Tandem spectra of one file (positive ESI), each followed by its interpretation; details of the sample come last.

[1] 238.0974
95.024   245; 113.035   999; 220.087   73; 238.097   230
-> Ion C14H12N3O+, likely [M+H]+ of C14H11N3O; structure open. Some main peaks are unassigned, so the spectrum may be mixed. RT 116 s.

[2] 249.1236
91.055   77 (C7H7+); 101.035   87 (C3H5N2O2+); 107.050   435 (C7H7O+); 119.049   112 (C8H7O+); 136.076   999 (C8H10NO+); 143.082   979 (C6H11N2O2+)
249.124   126 (C13H17N2O3+ precursor)
-> Tentatively 5-[(4-hydroxyphenyl)methyl]-3-propylimidazolidine-2,4-dione, CCCN1C(=O)NC(Cc2ccc(O)cc2)C1=O (C13H16N2O3, [M+H]+). RT 122 s.
Chance of each structure for C13H16N2O3 [M+H]+: 0.68 5-[(4-hydroxyphenyl)methyl]-3-propylimidazolidine-2,4-dione, CCCN1C(=O)NC(Cc2ccc(O)cc2)C1=O; 0.32 something else

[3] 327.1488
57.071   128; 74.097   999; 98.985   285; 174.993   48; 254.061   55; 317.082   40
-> Tentative formulas, best first: C22H19N2O+ (score 0.15, explains 38%). Small ions: 74.097 C4H12N+. RT 136 s.

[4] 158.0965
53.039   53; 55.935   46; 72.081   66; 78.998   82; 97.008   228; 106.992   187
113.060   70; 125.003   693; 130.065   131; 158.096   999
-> Mass differences fit C2H4 to 130.065. Small ions: 130.065 C9H8N+. Often a marker: 130.065 (indole methylene); isomers are possible. RT 120 s.

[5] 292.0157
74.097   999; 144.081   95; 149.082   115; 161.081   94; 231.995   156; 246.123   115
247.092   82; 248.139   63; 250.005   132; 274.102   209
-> Tentative composition C10H11KN3O3S+. This ion alone may not settle the call. Some main peaks are unassigned, so the spectrum may be mixed. RT 131 s.

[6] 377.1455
130.065   139 (C9H8N+); 131.068   106; 186.102   99 (C11H12N3+); 209.128   227 (C11H17N2O2+); 221.107   140 (C15H13N2+); 229.097   221 (C13H13N2O2+)
244.095   265; 257.103   999; 357.072   229; 360.119   377 (C17H18N3O6+)
-> Tentatively Riboflavin, Cc1cc2nc3c(=O)[nH]c(=O)nc-3n(CC(O)C(O)C(O)CO)c2cc1C (C17H20N4O6, [M+H]+). RT 123 s.
Chance of each structure for C17H20N4O6 [M+H]+: 0.67 Riboflavin, Cc1cc2nc3c(=O)[nH]c(=O)nc-3n(CC(O)C(O)C(O)CO)c2cc1C; 0.07 Cc1cc(CC(O)C(O)C(O)CO)c2nc3[nH]c(=O)[nH]c(=O)c3nc2c1C; 0.26 something else

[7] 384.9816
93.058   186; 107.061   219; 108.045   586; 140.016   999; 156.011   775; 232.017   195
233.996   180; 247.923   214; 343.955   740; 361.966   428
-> Tentative formulas, best first: C15H11Cl2N2O4S+ (score 0.08, explains 85%). Small ions: 108.045 C6H6NO+, 107.061 C6H7N2+. RT 127 s.

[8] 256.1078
105.070   56 (C8H9+); 150.066   771 (C7H8N3O+); 178.061   999 (C8H8N3O2+); 228.122   65; 256.108   476 (C14H14N3O2+ precursor)
-> Ion C14H14N3O2+, likely [M+H]+ of C14H13N3O2; structure open. This scan alone may not settle the call. RT 121 s.

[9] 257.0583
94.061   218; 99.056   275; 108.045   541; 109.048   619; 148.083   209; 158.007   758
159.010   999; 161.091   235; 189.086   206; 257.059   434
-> Small ions: 108.045 C6H6NO+, 99.056 C4H7N2O+. RT 129 s.

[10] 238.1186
72.081   999 (C4H10N+); 83.061   147 (C4H7N2+); 111.056   313 (C5H7N2O+); 138.091   402 (C8H12NO+); 165.102   368 (C9H13N2O+); 193.097   271 (C10H13N2O2+)
210.102   362; 210.124   123 (C10H16N3O2+); 221.092   101 (C11H13N2O3+); 238.119   130 (C11H16N3O3+ precursor)
-> Ion C11H16N3O3+, likely [M+H]+ of C11H15N3O3; structure open. RT 111 s.

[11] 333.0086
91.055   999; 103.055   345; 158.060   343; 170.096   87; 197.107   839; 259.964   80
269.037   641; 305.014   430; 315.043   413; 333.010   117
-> Mass differences fit CO to 305.014. Small ions: 103.055 C8H7+, 91.055 C7H7+. Often a marker: 91.055 (benzyl or tropylium); isomers are possible. RT 110 s.

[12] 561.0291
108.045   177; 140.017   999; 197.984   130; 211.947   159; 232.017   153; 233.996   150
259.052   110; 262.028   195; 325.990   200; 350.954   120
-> Small ions: 108.045 C6H6NO+. RT 128 s.

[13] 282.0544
93.034   254 (C6H5O+); 99.056   281 (C4H7N2O+); 120.045   419 (C7H6NO+); 122.060   415 (C7H8NO+); 136.039   450 (C7H6NO2+); 148.050   490 (C7H6N3O+)
174.066   352 (C9H8N3O+); 184.006   999 (C7H6NO3S+); 188.082   253 (C10H10N3O+); 282.054   952 (C11H12N3O4S+ precursor)
-> Likely N-[4-[(5-methyl-1,2-oxazol-3-yl)sulfamoyl]phenyl]formamide, Cc1cc(NS(=O)(=O)c2ccc(NC=O)cc2)no1 (C11H11N3O4S, [M+H]+). RT 134 s.
Chance of each structure for C11H11N3O4S [M+H]+: 0.75 N-[4-[(5-methyl-1,2-oxazol-3-yl)sulfamoyl]phenyl]formamide, Cc1cc(NS(=O)(=O)c2ccc(NC=O)cc2)no1; 0.25 something else

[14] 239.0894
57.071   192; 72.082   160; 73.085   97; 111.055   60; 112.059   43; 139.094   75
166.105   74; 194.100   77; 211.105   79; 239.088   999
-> Small ions: 111.055 C5H7N2O+. RT 111 s.

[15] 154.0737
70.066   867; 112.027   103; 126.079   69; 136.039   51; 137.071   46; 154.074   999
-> Mass differences fit C3H6 to 112.027. Small ions: 137.071 C7H9N2O+. RT 112 s.

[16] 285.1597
120.081   999 (C8H10N+); 121.065   411 (C8H9O+); 138.091   161 (C8H12NO+)
-> Tentatively 2-amino-N-[2-(4-hydroxyphenyl)ethyl]-3-phenylpropanamide, NC(Cc1ccccc1)C(=O)NCCc1ccc(O)cc1 (C17H20N2O2, [M+H]+). RT 110 s.
Chance of each structure for C17H20N2O2 [M+H]+: 0.63 2-amino-N-[2-(4-hydroxyphenyl)ethyl]-3-phenylpropanamide, NC(Cc1ccccc1)C(=O)NCCc1ccc(O)cc1; 0.37 something else

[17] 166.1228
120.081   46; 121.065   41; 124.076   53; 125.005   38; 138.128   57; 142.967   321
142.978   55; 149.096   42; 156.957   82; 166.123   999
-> Composition C10H16NO+; not identified further. This scan alone may not settle the call. RT 123 s.

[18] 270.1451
86.097   999 (C5H12N+); 87.056   369 (C3H7N2O+); 118.066   174 (C8H8N+); 125.071   247 (C6H9N2O+); 130.065   178 (C9H8N+); 156.102   937 (C8H14NO2+)
224.082   156; 242.118   372; 252.100   159; 253.118   214 (C12H17N2O4+)
-> Tentative composition C12H20N3O4+. RT 111 s.

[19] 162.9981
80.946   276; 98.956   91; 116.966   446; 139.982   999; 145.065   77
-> Reads as inorganic or metal-containing ion. RT 135 s.

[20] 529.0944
74.097   525 (C4H12N+); 140.017   53 (C6H6NOS+); 161.066   42 (C4H9N4O3+); 276.010   64; 276.041   999; 312.049   64
433.045   185
-> Ion C20H22N6NaO6S2+, likely [2M+Na]+ of C10H11N3O3S; structure open. This ion alone may not settle the call. RT 127 s.

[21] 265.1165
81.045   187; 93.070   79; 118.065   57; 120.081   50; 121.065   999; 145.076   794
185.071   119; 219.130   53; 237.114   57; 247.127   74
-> Small ions: 121.065 C8H9O+, 120.081 C8H10N+, 118.065 C8H8N+, 93.070 C7H9+, 81.045 C4H5N2+. RT 120 s.

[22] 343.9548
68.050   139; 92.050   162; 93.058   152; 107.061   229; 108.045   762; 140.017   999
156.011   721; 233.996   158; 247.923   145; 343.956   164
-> Small ions: 108.045 C6H6NO+, 107.061 C6H7N2+, 92.050 C6H6N+. RT 127 s.

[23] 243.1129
70.066   741 (C4H8N+); 91.055   81 (C7H7+); 118.065   114 (C8H8N+); 125.071   53 (C6H9N2O+); 146.060   68 (C9H8NO+); 197.071   57 (C12H9N2O+)
215.081   747 (C12H11N2O2+); 215.117   999 (C13H15N2O+); 225.066   107; 243.112   321 (C14H15N2O2+ precursor)
-> Ion C14H15N2O2+, likely [M+H]+ of C14H14N2O2; structure open. RT 136 s.
Chance of each structure: 0.47 O=C1NC(=Cc2ccccc2)C(=O)N2CCCC12 as [M+H]+; 0.04 O=C1NC(C(O)c2ccccc2)C(=O)N2CCCC12 as [M+H-H2O]+; 0.49 something else

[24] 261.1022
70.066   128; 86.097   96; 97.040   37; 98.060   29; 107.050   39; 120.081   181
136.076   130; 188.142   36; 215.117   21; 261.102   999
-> Small ions: 136.076 C8H10NO+, 120.081 C8H10N+, 107.050 C7H7O+, 98.060 C5H8NO+, 86.097 C5H12N+. Often a marker: 136.076 (tyrosine immonium), 120.081 (phenylalanine immonium), 86.097 (leucine or isoleucine immonium); isomers are possible. RT 138 s.

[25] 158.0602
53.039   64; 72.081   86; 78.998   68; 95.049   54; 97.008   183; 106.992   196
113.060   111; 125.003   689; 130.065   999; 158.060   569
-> Tentative composition C10H8NO+. RT 112 s.

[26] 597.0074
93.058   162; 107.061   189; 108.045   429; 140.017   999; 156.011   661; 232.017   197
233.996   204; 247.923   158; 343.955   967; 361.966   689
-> Small ions: 108.045 C6H6NO+, 107.061 C6H7N2+. RT 126 s.

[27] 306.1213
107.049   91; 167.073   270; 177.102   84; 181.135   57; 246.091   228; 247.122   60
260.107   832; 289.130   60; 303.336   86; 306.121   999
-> Composition C16H17N3NaO2+; not identified further. This ion alone may not settle the call. RT 124 s.

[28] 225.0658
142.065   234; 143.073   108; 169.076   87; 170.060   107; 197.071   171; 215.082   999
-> Mass differences fit CO to 197.071. Small ions: 142.065 C10H8N+. RT 137 s.

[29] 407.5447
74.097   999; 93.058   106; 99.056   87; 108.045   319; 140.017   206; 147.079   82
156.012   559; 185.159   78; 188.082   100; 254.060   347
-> Small ions: 108.045 C6H6NO+, 99.056 C4H7N2O+. RT 128 s.

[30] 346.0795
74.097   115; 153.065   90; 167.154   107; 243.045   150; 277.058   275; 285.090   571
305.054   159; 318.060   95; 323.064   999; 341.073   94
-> Small ions: 74.097 C4H12N+. RT 120 s.

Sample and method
Species: Bacillus subtilis
Sample: treatment: sulfamethoxazole
Project: ChemProp2-Xenobiotic Metabolism
